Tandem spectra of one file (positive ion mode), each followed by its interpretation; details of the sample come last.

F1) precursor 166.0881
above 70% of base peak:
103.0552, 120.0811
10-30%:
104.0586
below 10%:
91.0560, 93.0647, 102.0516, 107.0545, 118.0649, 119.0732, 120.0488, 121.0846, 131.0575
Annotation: Tentatively Phenylalanine, NC(Cc1ccccc1)C(=O)O or a related isomer (C9H11NO2, [M+H]+). Confidence 0.53. RT = 0.7 min.
Candidates for C9H11NO2 [M+H]+, with the chance of each: Phenylalanine, NC(Cc1ccccc1)C(=O)O (0.35); something else (0.65)
Peaks: 103.0552: C8H7+; 118.0649: C8H8N+; 120.0811: C8H10N+

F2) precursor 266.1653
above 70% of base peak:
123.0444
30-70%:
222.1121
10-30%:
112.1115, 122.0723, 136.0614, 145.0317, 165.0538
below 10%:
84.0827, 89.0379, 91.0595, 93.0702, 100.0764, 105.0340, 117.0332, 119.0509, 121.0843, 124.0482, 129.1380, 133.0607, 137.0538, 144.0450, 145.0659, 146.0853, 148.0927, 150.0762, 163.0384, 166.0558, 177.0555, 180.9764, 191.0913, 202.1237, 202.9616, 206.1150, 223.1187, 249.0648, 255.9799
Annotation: By mass alone: 129.1380 C7H17N2+, 112.1115 C7H14N+, 100.0764 C5H10NO+, 93.0702 C7H9+. RT = 0.7 min

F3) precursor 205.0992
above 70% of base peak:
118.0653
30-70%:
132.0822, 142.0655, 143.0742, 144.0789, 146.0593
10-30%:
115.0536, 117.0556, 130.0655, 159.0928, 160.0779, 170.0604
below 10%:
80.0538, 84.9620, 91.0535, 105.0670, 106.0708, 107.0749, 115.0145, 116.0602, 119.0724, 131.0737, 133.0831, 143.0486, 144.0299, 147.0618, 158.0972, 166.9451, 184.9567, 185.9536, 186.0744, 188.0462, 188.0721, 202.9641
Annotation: Likely Tryptophan, NC(Cc1c[nH]c2ccccc12)C(=O)O (C11H12N2O2, [M+H]+). Class: Indoles and derivatives. Confidence 0.71. RT = 0.7 min.
Candidates for C11H12N2O2 [M+H]+, with the chance of each: Tryptophan, NC(Cc1c[nH]c2ccccc12)C(=O)O (0.71); something else (0.29)
Peaks: 91.0535: C7H7+; 105.0670: C3H9N2O2+; 115.0536: C9H7+; 118.0653: C8H8N+ (piece *c1c[nH]c2ccccc12); 130.0655: C9H8N+ indolylmethyl (quinolinium); 142.0655: C10H8N+; 146.0593: C9H8NO+; 159.0928: C10H11N2+ tryptophan immonium; 170.0604: C11H8NO+

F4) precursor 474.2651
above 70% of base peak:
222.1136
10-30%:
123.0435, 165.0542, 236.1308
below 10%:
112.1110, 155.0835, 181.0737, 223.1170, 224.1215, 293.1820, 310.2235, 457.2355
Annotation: Likely Di-dihydrocaffeoyl spermidine, O=C(CCc1ccc(O)c(O)c1)NCCCCNCCCNC(=O)CCc1ccc(O)c(O)c1 (C25H35N3O6, [M+H]+). Confidence 0.81. RT = 0.8 min.
Candidates for C25H35N3O6 [M+H]+, with the chance of each: Di-dihydrocaffeoyl spermidine, O=C(CCc1ccc(O)c(O)c1)NCCCCNCCCNC(=O)CCc1ccc(O)c(O)c1 (0.81); NCCCCN(CCCNC(=O)CCc1ccc(O)c(O)c1)C(=O)CCc1ccc(O)c(O)c1 (0.06); NCCCNCCCCN(C(=O)CCc1ccc(O)c(O)c1)C(=O)CCc1ccc(O)c(O)c1 (0.03); NCCCN(CCCCNC(=O)CCc1ccc(O)c(O)c1)C(=O)CCc1ccc(O)c(O)c1 (0.03); something else (0.07)
Peaks: 123.0435: C7H7O2+ (piece *Cc1ccc(O)c(O)c1); 165.0542: C9H9O3+ (piece *C(=O)CCc1ccc(O)c(O)c1); 222.1136: C12H16NO3+ (piece *CCCNC(=O)CCc1ccc(O)c(O)c1); 236.1308: C16H16N2+•; 457.2355: C25H33N2O6+

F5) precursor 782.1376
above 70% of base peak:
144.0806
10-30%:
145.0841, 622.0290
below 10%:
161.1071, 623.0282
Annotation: By mass alone: 161.1071 C10H13N2+, 144.0806 C10H10N+. RT = 0.8 min

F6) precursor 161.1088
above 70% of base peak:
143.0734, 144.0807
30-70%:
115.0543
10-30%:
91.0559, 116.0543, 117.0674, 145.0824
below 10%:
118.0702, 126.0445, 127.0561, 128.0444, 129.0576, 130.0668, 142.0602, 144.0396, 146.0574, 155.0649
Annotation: Likely Tryptamine, NCCc1c[nH]c2ccccc12 (C10H12N2, [M+H]+). Confidence 0.83. RT = 0.9 min.
Candidates for C10H12N2 [M+H]+, with the chance of each: Tryptamine, NCCc1c[nH]c2ccccc12 (0.83); something else (0.17)
Peaks: 115.0543: C9H7+; 143.0734: C10H9N+•; 144.0807: C10H10N+

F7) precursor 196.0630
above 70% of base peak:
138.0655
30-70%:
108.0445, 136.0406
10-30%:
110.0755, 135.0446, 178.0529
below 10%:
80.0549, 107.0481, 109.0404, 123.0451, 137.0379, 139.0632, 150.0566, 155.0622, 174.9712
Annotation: The ion is C9H10NO4+. RT = 1.1 min

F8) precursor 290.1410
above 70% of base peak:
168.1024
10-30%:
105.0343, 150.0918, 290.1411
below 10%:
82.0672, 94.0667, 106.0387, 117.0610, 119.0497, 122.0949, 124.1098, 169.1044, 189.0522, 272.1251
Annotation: Best ion formula, uncertain: C16H20NO4+. The call may need more than this one scan. Confidence 0.59. RT = 1.2 min.
Candidates for C16H19NO4 [M+H]+, with the chance of each: Benzoylecgonine, CN1C2CCC1C(C(=O)O)C(OC(=O)c1ccccc1)C2 (0.13); Norcocaine, COC(=O)C1C2CCC(CC1OC(=O)c1ccccc1)N2 (0.04); something else (0.83)
Peaks: 105.0343: C7H5O+; 119.0497: C8H7O+; 150.0918: C9H12NO+; 168.1024: C9H14NO2+; 290.1411: precursor

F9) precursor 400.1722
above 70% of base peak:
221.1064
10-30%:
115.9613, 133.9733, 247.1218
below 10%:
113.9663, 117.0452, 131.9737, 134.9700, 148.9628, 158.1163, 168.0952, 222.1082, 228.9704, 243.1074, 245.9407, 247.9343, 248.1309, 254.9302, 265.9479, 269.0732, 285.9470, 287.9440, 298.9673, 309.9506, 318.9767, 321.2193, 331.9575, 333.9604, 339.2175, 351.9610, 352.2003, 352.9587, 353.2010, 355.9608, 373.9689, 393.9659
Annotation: Likely Quetiapine Sulfoxide, [O-][S+]1c2ccccc2N=C(N2CCN(CCOCCO)CC2)c2ccccc21 (C21H25N3O3S, [M+H]+). This scan alone may not settle the call. Confidence 0.73. RT = 2.0 min.
Candidates for C21H25N3O3S [M+H]+, with the chance of each: Quetiapine Sulfoxide, [O-][S+]1c2ccccc2N=C(N2CCN(CCOCCO)CC2)c2ccccc21 (0.73); [O-][N+]1(CCOCCO)CCN(C2=Nc3ccccc3Sc3ccccc32)CC1 (0.06); something else (0.21)
Peaks: 221.1064: C15H13N2+; 247.1218: C17H15N2+; 269.0732: C15H13N2OS+; 352.2003: C21H26N3O2+

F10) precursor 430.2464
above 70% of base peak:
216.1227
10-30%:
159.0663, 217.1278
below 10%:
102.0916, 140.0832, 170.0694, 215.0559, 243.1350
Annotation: Likely COC(=O)CCC(=O)OCCN1C(C)(C)CC(OC(=O)CCC(=O)OC)CC1(C)C (C21H35NO8, [M+H]+). Confidence 0.75. RT = 2.2 min.
Candidates for C21H35NO8 [M+H]+, with the chance of each: COC(=O)CCC(=O)OCCN1C(C)(C)CC(OC(=O)CCC(=O)OC)CC1(C)C (0.75); something else (0.25)
Peaks: 102.0916: C5H12NO+; 159.0663: C7H11O4+ (piece *CCOC(=O)CCC(=O)OC); 215.0559: C9H11O6+; 216.1227: C10H18NO4+

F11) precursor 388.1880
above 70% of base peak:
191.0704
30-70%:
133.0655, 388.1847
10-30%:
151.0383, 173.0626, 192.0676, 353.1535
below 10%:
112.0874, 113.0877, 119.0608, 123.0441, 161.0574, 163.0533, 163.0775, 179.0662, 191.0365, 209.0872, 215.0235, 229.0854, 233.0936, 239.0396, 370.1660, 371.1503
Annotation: Likely formula C20H25N3O5 ([M+H]+, ion C20H26N3O5+). Confidence 0.80. RT = 2.3 min.
Peaks: 112.0874: C5H10N3+; 119.0608: C7H7N2+; 123.0441: C7H7O2+; 133.0655: C9H9O+; 151.0383: C8H7O3+; 163.0533: C13H7+; 179.0662: C5H11N2O5+; 191.0704: C11H11O3+; 192.0676: C13H8N2+•; 229.0854: C14H13O3+; 233.0936: C12H13N2O3+; 388.1847: precursor

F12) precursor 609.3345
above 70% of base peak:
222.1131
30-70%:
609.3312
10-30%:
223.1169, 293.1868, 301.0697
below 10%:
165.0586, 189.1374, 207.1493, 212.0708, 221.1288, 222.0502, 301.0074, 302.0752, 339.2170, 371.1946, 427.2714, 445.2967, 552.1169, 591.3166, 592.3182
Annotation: Best ion formula, uncertain: C33H45N4O7+. Confidence 0.54. RT = 2.4 min.
Peaks: 207.1493: C12H19N2O+; 222.1131: C12H16NO3+; 293.1868: C16H25N2O3+; 301.0697: C16H13O6+; 591.3166: C33H43N4O6+; 609.3312: precursor

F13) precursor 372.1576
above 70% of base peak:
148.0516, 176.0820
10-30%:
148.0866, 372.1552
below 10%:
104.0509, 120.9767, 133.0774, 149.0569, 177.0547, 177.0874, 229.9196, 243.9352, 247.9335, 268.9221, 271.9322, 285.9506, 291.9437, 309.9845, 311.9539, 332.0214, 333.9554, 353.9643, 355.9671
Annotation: By mass alone: 148.0866 C8H10N3+. Formula candidates: C19H22N3O5+ (49% of fragment height). RT = 2.8 min

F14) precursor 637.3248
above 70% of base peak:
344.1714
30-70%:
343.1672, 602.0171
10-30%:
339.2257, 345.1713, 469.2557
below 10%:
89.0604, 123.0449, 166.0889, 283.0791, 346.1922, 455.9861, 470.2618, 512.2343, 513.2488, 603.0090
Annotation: By mass alone: 123.0449 C7H7O2+, 89.0604 C4H9O2+. RT = 2.8 min

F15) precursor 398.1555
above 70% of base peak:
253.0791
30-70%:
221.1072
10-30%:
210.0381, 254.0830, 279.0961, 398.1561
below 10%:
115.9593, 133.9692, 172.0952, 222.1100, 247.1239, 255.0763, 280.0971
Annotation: Likely O=C(O)COCCN1CCN(C2=Nc3ccccc3Sc3ccccc32)CC1 (C21H23N3O3S, [M+H]+). Confidence 0.73. RT = 2.9 min.
Candidates for C21H23N3O3S [M+H]+, with the chance of each: O=C(O)COCCN1CCN(C2=Nc3ccccc3Sc3ccccc32)CC1 (0.73); something else (0.27)
Peaks: 210.0381: C13H8NS+ (piece *C1=Nc2ccccc2Sc2ccccc21); 221.1072: C15H13N2+; 247.1239: C17H15N2+; 253.0791: C15H13N2S+; 255.0763: C14H11N2O3+; 279.0961: C17H15N2S+; 398.1561: precursor

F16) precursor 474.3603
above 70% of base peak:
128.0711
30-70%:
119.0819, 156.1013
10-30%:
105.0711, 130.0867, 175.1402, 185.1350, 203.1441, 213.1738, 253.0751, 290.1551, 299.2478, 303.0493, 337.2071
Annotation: By mass alone: 130.0867 C6H12NO2+, 128.0711 C6H10NO2+. RT = 3.0 min

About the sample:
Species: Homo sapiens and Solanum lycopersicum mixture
Acquired on: maXis
This injection: material: mixture of human serum (NIST SRM 1950), human fecal extracts and tomato seedling extract; serum percent: 50; extract: 70/30 methanol/water, SPE Oasis HLB
Data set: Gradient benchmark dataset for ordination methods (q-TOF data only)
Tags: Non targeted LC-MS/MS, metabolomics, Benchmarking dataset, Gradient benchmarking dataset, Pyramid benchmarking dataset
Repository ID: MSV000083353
